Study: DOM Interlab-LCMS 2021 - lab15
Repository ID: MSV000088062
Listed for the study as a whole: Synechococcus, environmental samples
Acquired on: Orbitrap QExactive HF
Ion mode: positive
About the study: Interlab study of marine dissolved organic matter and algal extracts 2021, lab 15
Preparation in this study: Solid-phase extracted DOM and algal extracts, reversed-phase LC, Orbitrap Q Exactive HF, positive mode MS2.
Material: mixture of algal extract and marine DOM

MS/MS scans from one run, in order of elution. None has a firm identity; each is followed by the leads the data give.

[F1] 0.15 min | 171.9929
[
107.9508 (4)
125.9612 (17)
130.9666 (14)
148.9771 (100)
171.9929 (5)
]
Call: Reads as inorganic or metal-containing ion.

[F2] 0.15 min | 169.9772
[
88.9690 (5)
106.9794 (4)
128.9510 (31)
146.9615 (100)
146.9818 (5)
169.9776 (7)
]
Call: Reads as inorganic or metal-containing ion.

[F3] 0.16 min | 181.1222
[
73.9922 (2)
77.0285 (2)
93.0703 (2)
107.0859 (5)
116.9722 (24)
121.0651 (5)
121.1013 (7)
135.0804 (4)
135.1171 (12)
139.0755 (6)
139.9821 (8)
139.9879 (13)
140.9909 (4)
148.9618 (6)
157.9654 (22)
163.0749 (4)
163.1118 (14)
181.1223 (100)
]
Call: Ion C11H17O2+, likely [M+H]+ of C11H16O2; structure open.

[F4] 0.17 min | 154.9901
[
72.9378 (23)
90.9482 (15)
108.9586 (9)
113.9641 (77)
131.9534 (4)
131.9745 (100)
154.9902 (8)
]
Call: Reads as inorganic or metal-containing ion.

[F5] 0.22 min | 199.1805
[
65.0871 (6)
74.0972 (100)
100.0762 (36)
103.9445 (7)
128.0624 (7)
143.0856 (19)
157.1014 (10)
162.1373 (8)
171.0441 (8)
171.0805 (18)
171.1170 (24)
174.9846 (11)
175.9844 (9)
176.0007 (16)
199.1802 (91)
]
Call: Ion C11H23N2O+, likely [M+H]+ of C11H22N2O; structure open. Class: Organic carbonic acids and derivatives.
Peak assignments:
  74.0972: C4H12N+
  100.0762: C5H10NO+
  199.1802: precursor
Ranked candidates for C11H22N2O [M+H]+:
  3-cyclohexyl-1,1-diethylurea, CCN(CC)C(=O)NC1CCCCC1: 10%
  something else: 90%

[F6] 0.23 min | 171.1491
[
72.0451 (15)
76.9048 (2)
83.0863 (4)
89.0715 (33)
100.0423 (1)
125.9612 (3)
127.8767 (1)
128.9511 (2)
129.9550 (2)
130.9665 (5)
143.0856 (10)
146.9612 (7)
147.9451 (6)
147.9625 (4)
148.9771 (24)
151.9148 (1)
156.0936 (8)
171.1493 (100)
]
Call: Tentatively 3-Cyclohexyl-1,1-dimethylurea, CN(C)C(=O)NC1CCCCC1 (C9H18N2O, [M+H]+).

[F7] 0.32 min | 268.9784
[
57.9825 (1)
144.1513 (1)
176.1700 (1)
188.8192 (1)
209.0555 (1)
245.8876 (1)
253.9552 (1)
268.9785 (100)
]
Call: Reads as inorganic or metal-containing ion. This scan alone may not settle the call.

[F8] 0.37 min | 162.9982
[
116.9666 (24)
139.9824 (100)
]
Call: Reads as inorganic or metal-containing ion.

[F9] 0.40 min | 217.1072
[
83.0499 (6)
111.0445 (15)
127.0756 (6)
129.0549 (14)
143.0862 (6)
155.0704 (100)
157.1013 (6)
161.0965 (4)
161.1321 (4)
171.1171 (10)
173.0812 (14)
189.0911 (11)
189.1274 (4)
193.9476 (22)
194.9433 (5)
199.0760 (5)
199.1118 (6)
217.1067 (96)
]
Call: Ion C10H17O5+, likely [M+H]+ of C10H16O5; structure open. This scan alone may not settle the call.
Peak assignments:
  83.0499: C5H7O+
  111.0445: C6H7O2+
  127.0756: C7H11O2+
  129.0549: C6H9O3+
  155.0704: C8H11O3+
  173.0812: C8H13O4+
  217.1067: precursor
Ranked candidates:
  Lactone G (AA-DEG), O=C1CCCCC(=O)OCCOCCO1 as [M+H]+: 23%
  bis(2-hydroxyethyl) hexanedioate, O=C(CCCCC(=O)OCCO)OCCO as [M+H-H2O]+: 4%
  something else: 73%

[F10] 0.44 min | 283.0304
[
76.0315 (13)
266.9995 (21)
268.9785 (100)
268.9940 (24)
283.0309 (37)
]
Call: Reads as inorganic or metal-containing ion. This scan alone may not settle the call.

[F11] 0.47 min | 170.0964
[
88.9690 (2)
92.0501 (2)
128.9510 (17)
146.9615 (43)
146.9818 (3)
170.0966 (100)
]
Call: Ion formula probably C12H12N+.

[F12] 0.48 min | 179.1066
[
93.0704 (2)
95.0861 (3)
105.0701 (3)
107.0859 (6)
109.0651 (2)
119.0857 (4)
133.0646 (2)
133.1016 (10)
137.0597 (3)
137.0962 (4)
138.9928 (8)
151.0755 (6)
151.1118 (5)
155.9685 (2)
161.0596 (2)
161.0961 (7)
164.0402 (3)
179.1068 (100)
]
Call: Ion C11H15O2+, likely [M+H]+ of C11H14O2; structure open.
Peak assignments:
  93.0704: C7H9+
  95.0861: C7H11+
  105.0701: C8H9+
  107.0859: C8H11+
  109.0651: C7H9O+
  119.0857: C9H11+
  133.0646: C9H9O+
  133.1016: C10H13+
  137.0597: C8H9O2+
  137.0962: C9H13O+
  151.0755: C9H11O2+
  151.1118: C10H15O+
  161.0961: C11H13O+
  179.1068: precursor

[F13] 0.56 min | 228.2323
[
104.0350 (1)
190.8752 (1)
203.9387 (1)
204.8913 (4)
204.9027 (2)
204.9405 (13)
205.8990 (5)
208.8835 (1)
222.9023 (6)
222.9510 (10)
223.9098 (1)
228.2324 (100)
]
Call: Reads as inorganic or metal-containing ion.

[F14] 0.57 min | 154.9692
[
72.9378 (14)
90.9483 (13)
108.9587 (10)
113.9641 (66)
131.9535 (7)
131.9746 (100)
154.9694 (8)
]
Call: Reads as inorganic or metal-containing ion.

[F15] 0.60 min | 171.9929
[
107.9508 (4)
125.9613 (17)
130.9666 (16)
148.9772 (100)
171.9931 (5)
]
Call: Reads as inorganic or metal-containing ion.

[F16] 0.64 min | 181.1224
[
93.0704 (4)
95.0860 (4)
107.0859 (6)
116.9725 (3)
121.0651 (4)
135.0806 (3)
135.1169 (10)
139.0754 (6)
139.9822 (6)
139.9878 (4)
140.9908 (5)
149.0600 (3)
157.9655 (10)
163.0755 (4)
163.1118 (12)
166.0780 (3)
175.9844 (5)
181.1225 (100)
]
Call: Ion C11H17O2+, likely [M+H]+ of C11H16O2; structure open.
Peak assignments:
  93.0704: C7H9+
  95.0860: C7H11+
  107.0859: C8H11+
  121.0651: C8H9O+
  135.0806: C9H11O+
  135.1169: C10H15+
  139.0754: C8H11O2+
  163.1118: C11H15O+
  181.1225: precursor

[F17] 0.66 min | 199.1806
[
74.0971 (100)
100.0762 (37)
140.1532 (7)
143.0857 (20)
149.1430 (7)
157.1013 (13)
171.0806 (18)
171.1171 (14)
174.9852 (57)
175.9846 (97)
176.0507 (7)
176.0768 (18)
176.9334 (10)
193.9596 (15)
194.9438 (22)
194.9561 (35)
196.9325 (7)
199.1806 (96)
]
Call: Ion formula probably C11H23N2O+. This scan alone may not settle the call.

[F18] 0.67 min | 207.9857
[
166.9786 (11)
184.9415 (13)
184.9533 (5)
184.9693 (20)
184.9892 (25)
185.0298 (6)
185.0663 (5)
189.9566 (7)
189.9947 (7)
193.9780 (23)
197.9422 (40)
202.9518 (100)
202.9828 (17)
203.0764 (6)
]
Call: Reads as inorganic or metal-containing ion.

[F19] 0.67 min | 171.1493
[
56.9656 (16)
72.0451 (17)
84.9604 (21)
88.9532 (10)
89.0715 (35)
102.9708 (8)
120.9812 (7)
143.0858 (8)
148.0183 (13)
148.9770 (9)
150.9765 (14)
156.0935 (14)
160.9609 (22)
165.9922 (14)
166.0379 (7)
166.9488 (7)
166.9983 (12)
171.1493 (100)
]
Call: Ion formula probably C9H19N2O+.

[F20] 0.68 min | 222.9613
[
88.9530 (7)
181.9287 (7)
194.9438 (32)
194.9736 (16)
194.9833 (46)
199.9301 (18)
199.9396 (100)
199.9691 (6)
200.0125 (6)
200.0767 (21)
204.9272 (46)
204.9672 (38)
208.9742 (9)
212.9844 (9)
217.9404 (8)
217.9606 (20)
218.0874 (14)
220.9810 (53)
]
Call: Reads as inorganic or metal-containing ion.

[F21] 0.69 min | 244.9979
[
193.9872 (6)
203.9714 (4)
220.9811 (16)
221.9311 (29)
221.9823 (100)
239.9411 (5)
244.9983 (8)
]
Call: Reads as inorganic or metal-containing ion.

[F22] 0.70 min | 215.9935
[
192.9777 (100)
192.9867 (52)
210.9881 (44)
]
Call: Reads as inorganic or metal-containing ion.

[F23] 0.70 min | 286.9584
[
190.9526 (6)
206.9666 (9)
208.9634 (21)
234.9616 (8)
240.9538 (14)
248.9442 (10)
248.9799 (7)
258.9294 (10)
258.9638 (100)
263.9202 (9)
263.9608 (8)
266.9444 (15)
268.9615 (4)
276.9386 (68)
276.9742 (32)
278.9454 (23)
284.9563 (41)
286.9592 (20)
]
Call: Reads as inorganic or metal-containing ion.

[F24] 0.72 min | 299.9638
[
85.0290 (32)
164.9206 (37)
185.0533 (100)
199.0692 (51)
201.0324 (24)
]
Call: Reads as inorganic or metal-containing ion. This scan alone may not settle the call.

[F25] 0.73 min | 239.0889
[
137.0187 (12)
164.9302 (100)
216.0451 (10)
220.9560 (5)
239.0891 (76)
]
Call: Ion formula probably C10H16NaO5+. This ion alone may not settle the call. Much of the strong signal is not assigned to this ion.
